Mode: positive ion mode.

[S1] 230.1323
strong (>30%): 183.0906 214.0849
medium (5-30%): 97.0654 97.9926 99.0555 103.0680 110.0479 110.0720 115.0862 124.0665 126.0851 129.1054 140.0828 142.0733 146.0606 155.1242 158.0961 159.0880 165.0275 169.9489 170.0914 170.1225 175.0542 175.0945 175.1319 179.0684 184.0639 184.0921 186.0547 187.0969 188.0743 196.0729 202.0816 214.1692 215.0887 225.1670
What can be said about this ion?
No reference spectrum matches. No confident formula. Small ions: 115.0862 C5H11N2O+, 99.0555 C4H7N2O+, 97.0654 C6H9O+. Elutes at 3.5 min.

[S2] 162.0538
strong (>30%): 116.0498 [C8H6N+ (loss of CH2O2)] 144.0439 [C9H6NO+ (loss of H2O)] 162.0532 [C9H8NO2+ precursor]
medium (5-30%): 89.0401 97.9899 102.0432 115.0541 117.0523 118.0672 120.0442 [C7H6NO+ (loss of C2H2O)] 134.0582 140.0380 143.0682 154.0390 157.0737
weak (<5%): 135.1022 145.0480 146.1850
Identity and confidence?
C9H8NO2+; most likely C9H7NO2 as [M+H]+. No structure assigned. A better scan would help confirm this. Estimated probability 0.86. Elutes at 4.0 min.
Candidates for C9H7NO2 [M+H]+, with the chance of each: 2,8-Quinolinediol, O=c1ccc2cccc(O)c2[nH]1 0.13; quinoline-2,6-diol, Oc1ccc2nc(O)ccc2c1 0.04; 2,4-Quinolinediol, Oc1cc(O)c2ccccc2n1 0.04; Quinoline-4,8-diol, Oc1ccnc2c(O)cccc12 0.03; other 0.76

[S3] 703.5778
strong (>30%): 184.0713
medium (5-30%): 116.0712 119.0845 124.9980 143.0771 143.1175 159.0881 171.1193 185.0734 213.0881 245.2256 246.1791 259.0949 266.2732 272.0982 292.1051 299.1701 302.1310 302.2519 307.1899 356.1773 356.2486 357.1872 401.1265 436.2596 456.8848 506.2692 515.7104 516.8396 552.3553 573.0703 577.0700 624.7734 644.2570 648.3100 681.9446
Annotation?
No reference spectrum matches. No confident formula. Small ions: 119.0845 C9H11+, 116.0712 C5H10NO2+. Elutes at 5.2 min.

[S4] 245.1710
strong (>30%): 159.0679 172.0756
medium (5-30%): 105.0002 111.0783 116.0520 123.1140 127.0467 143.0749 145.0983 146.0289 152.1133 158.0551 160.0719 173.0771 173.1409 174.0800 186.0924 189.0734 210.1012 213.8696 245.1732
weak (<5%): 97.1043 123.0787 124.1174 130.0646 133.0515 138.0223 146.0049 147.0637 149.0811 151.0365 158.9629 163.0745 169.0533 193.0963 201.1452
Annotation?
C16H22NO+; most likely C16H21NO as [M+H]+. No structure assigned. What was isolated is the M+1 isotope of that ion. Estimated probability 0.75. Elutes at 5.4 min.

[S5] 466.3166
strong (>30%): 209.1321 [C16H17+] 213.1622 [C16H21+] 227.1413 [C16H19O+] 227.1759 229.1562 [C16H21O+] 319.2403 [C24H31+ (loss of C2H13NO6)] 337.2514 [C24H33O+ (loss of C2H11NO5)] 412.2839 [C26H38NO3+ (loss of 3 H2O)] 413.2849
medium (5-30%): 135.1163 [C10H15+] 143.0867 145.0972 157.0994 [C12H13+] 158.0833 161.1322 [C12H17+] 171.1174 174.1362 197.1307 [C15H17+] 198.1132 199.1478 [C15H19+] 203.1774 [C15H23+] 211.1437 214.1313 215.1448 215.1770 228.1785 238.1089 238.1334 [C17H18O+•] 241.1601 241.1834 243.1705 278.1987 309.2598 320.2440 338.2525 375.2278
Best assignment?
[M+H]+ of C26H43NO6, probably glycocholic acid, CC(CCC(=O)NCC(=O)O)C1CCC2C3C(O)CC4CC(O)CCC4(C)C3CC(O)C12C. Estimated probability 0.83. Elutes at 5.5 min.
Candidates for C26H43NO6 [M+H]+, with the chance of each: glycocholic acid, CC(CCC(=O)NCC(=O)O)C1CCC2C3C(O)CC4CC(O)CCC4(C)C3CC(O)C12C 0.83; other 0.17

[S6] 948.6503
strong (>30%): 466.3151 [C26H44NO6+] 467.3197
medium (5-30%): 412.2817 430.2957 431.3002 448.3074 [C29H40N2O2+•] 468.3232 483.3416 488.2984 [C28H42NO6+] 931.6273 [C52H87N2O12+ (loss of NH3)]
weak (<5%): 187.1049 230.0643 250.0903 255.2027 280.2015 288.2988 303.2309 330.1681 339.2529 408.3212 410.4449 [C26H56N3+] 413.1074 413.2928 [C29H37N2+] 449.3012 449.3906 466.0963 467.3783 556.2776 634.2201 761.5811 [C41H81N2O10+ (loss of C11H9NO2)] 783.0210 843.5919 864.7861 883.4819 932.5067 932.6241
What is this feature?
Best ion formula, uncertain: C52H90N3O12+. This ion alone may not settle the call. Estimated probability 0.68. Elutes at 5.5 min.

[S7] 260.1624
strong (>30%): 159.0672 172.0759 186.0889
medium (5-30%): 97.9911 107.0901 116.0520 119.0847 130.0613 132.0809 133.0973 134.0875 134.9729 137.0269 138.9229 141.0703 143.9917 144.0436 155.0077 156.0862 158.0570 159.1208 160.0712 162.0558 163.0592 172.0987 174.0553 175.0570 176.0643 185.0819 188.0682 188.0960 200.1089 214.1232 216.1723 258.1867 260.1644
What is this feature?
C16H22NO2+; most likely C16H21NO2 as [M+H]+. No structure assigned. Some main peaks are unassigned, so the spectrum may be mixed. Elutes at 5.7 min.

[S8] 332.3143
strong (>30%): 284.2934 [C18H38NO+ (loss of CH4O2)]
medium (5-30%): 100.0748 [C5H10NO+] 104.0732 106.0876 109.1010 [C8H13+] 116.0689 116.0758 117.9980 118.0852 [C5H12NO2+] 119.0866 122.0793 122.0969 [C8H12N+] 123.0829 126.1228 144.1085 149.0639 158.9301 170.0626 189.0485 191.9817 203.1772 236.1494 239.0912 269.0505 274.0922 285.2978 286.9096 291.0934 295.1913 304.1833 313.3244 314.3069 315.3094 320.9854 324.1523 330.3424
What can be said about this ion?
Best ion formula, uncertain: C19H42NO3+. Estimated probability 0.83. Elutes at 6.8 min.

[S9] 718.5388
strong (>30%): 184.0722 [C5H15NO4P+] 577.5194 [C37H69O4+ (loss of C2H8NO4P)]
medium (5-30%): 84.9232 105.0735 185.0736 216.0642 [C12H10NO3+] 270.3117 298.1601 308.2941 [C20H38NO+] 357.2550 575.5084 576.5036 578.5252 579.5283
weak (<5%): 109.1052 121.0865 132.1015 155.0646 258.2861 265.2512 266.0787 271.3185 283.2773 299.2561 [C18H35O3+] 344.2398 349.1790 366.2742 [C18H41NO4P+] 377.2663 [C23H37O4+] 378.2968 420.3022 436.3552 [C23H51NO4P+] 446.2650 502.3765 562.6536 576.5455 580.5377
What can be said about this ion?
Best ion formula, uncertain: C39H77NO8P+. Estimated probability 0.83. Elutes at 7.5 min.

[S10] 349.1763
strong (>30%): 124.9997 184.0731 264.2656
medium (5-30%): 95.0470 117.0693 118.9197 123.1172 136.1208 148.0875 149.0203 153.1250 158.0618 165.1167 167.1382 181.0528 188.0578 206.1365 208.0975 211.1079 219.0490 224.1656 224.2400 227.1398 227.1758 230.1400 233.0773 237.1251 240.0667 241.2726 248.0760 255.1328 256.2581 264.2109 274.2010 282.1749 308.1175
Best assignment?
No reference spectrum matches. No confident formula. Small ions: 123.1172 C9H15+, 117.0693 C9H9+. Elutes at 7.5 min.

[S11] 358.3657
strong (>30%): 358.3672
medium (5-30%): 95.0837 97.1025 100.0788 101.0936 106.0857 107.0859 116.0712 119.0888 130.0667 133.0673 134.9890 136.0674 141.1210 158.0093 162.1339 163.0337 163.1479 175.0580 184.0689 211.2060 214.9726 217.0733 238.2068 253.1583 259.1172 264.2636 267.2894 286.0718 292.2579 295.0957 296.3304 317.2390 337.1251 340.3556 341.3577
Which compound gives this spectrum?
Best ion formula, uncertain: C22H48NO2+. Some main peaks are unassigned, so the spectrum may be mixed. Elutes at 7.6 min.

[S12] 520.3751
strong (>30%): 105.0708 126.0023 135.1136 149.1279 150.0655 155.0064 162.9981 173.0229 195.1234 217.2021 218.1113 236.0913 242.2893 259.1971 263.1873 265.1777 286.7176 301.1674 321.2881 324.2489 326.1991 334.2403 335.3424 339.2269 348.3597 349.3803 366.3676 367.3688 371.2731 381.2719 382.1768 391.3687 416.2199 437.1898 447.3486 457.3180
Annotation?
Best ion formula, uncertain: C27H55NO6P+. A better scan would help confirm this. Elutes at 8.3 min.

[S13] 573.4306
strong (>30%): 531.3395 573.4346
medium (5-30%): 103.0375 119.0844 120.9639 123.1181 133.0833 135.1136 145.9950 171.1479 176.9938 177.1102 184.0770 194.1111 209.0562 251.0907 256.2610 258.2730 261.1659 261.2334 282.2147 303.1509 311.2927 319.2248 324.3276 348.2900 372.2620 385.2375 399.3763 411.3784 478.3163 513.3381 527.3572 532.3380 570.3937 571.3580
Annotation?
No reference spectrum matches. No confident formula. Precursor loses C6H10O5 to 411.3784. Small ions: 103.0375 C4H7O3+. Elutes at 8.9 min.

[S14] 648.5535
strong (>30%): 149.0216 [C8H5O3+] 286.3087 [C18H40NO+]
medium (5-30%): 99.1166 [C7H15+] 119.0823 126.0603 140.0684 154.1277 184.0714 [C9H12O4+•] 215.0891 [C10H15O5+] 217.0937 228.2044 237.0177 239.0880 247.1358 250.0020 252.2733 260.1966 264.2623 271.2232 286.3499 287.0374 287.3171 298.1289 315.8453 323.1866 325.2806 333.3105 343.2958 [C24H39O+] 350.2851 [C25H36N+] 363.3258 [C24H43O2+] 366.2874 459.3863 461.2459 467.3963 501.4139 [C32H55NO3+•] 646.7413
Best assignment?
Best ion formula, uncertain: C40H74NO5+. Estimated probability 0.82. Elutes at 8.9 min.

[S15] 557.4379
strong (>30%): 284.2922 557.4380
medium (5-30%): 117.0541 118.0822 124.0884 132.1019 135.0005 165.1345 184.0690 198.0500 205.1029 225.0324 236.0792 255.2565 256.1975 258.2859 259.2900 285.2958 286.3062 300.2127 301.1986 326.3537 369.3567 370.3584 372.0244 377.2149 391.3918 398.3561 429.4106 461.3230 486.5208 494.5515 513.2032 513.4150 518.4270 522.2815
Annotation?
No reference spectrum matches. No confident formula. Small ions: 132.1019 C6H14NO2+, 117.0541 C5H9O3+. Elutes at 9.6 min.

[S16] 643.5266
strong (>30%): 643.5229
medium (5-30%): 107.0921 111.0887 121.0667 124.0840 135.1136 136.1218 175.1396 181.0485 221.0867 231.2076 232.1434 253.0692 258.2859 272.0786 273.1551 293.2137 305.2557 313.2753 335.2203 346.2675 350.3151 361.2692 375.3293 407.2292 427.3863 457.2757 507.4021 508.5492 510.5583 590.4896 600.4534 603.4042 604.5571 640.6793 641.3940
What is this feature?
Best ion formula, uncertain: C41H71O5+. Some main peaks are unassigned, so the spectrum may be mixed. Elutes at 10.0 min.

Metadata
Organism or sample type: Homo sapiens
Acquired on: maXis
This injection: treatment: culture in medium at set pH; clinical group: cystic fibrosis; material: cystic fibrosis sputum; dose: pH 6.5
Dataset: WinCF pH Experiment Dec 2015
